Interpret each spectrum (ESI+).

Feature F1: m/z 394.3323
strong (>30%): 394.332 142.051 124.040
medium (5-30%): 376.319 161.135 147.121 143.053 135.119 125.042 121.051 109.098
Small ions: 124.040 C6H6NO2+, 121.051 C5H5N4+. No formula scored well. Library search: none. Retention 552 s.

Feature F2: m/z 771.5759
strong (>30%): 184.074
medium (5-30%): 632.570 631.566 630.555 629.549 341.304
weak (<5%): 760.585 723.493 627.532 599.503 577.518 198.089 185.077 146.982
Ion formula probably C43H81NO8P+. What was isolated is the M+1 isotope of that ion. Retention 579 s.

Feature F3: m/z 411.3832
strong (>30%): 109.102 [C8H13+]
medium (5-30%): 408.459 339.216 267.270 189.006 185.011 163.015 157.018 124.999 110.104
weak (<5%): 81.071 [C6H9+]
Likely formula C26H50O3 ([M+H]+, ion C26H51O3+). This scan alone may not settle the call. Retention 586 s.

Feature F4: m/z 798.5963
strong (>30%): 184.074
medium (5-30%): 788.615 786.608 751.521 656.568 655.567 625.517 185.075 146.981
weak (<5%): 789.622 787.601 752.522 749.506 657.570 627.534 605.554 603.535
Ion formula probably C45H83NO8P+. Retention 613 s.

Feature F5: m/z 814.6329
strong (>30%): 184.074 [C5H15NO4P+]
medium (5-30%): 814.631 [C46H89NO8P+ precursor] 812.610 811.602 752.529 628.536 185.077 146.982
weak (<5%): 810.596 751.523 627.533 606.553
Likely formula C46H88NO8P ([M+H]+, ion C46H89NO8P+). Likely class: Glycerophospholipids. This scan alone may not settle the call. Retention 627 s.

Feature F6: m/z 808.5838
strong (>30%): 808.584 [C44H84NNaO8P+ precursor] 751.525 [C41H77NaO8P+ (C3H7N lost)] 749.511 [C41H75NaO8P+ (C3H9N lost)] 627.532 [C39H72NaO4+] 625.518 184.074 146.982 [C2H5NaO4P+]
medium (5-30%): 752.528 750.513 628.536 626.524 606.556 605.550 604.540 603.536 164.992 [C2H7NaO5P+] 86.098 [C5H12N+]
weak (<5%): 753.532 467.255 465.239 185.077 147.986
Likely the lipid PC 36:2 (C44H84NO8P, [M+Na]+). Another ion of the same compound would help confirm this. Retention 635 s.

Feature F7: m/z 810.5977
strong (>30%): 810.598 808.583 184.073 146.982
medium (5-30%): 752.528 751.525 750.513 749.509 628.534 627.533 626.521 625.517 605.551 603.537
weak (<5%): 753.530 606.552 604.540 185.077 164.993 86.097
Ion formula probably C46H85NO8P+. This scan alone may not settle the call. Retention 640 s.

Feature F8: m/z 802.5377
strong (>30%): 749.513 625.515 184.073 146.982 [C2H5NaO4P+]
medium (5-30%): 802.538 [C44H78NNaO8P+ precursor] 789.619 788.615 744.463 743.459 627.531 626.533 620.476 619.471 605.551 603.534 597.491 185.076 164.990 86.097 [C5H12N+]
weak (<5%): 800.586 800.480 790.624 752.529 751.520 750.514 745.479 621.479 604.536 598.492 504.354 502.325 465.241 195.003 124.998 109.102 100.076
Composition C44H78NNaO8P+; not identified further. Likely class: Glycerophospholipids. This scan alone may not settle the call. Retention 646 s.

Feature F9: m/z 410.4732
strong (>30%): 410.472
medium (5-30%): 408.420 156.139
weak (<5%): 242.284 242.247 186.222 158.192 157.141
Ion formula probably C28H60N+. This scan alone may not settle the call. Retention 661 s.

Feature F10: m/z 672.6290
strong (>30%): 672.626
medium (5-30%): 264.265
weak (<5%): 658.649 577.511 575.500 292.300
Composition C42H83NNaO3+; not identified further. Another ion of the same compound would help confirm this. Retention 677 s.

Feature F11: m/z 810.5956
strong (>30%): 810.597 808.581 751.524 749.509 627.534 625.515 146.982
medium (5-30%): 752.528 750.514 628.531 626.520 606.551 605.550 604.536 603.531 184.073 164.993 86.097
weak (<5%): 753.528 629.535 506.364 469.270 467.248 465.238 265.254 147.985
Precursor loses C3H9N to 751.524. Small ions: 86.097 C5H12N+. No formula scored well. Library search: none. Retention 703 s.

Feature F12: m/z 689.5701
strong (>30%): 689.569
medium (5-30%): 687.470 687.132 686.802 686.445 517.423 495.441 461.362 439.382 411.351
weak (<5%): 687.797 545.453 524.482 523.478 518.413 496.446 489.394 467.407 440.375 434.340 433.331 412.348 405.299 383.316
Ion formula probably C41H78NaO6+. Retention 714 s.

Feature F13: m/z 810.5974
strong (>30%): 810.598 [C44H86NNaO8P+ precursor] 808.583 751.525 [C41H77NaO8P+ (C3H9N lost)] 749.509 627.531 625.517 146.982 [C2H5NaO4P+]
medium (5-30%): 753.531 752.528 750.513 628.536 626.522 606.555 605.550 604.537 603.536 184.073 164.993 [C2H7NaO5P+] 86.097 [C5H12N+]
weak (<5%): 629.539 607.559 469.267 467.253 465.240 267.270 147.986
Ion formula probably C44H86NNaO8P+. This scan alone may not settle the call. Retention 785 s.

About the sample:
Source given for the study: food metagenome
Acquired on: maXis
Material: food
Extract: ethanol-water
Method: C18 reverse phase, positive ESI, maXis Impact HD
Study: GFOP - Food - Plate1-26;28
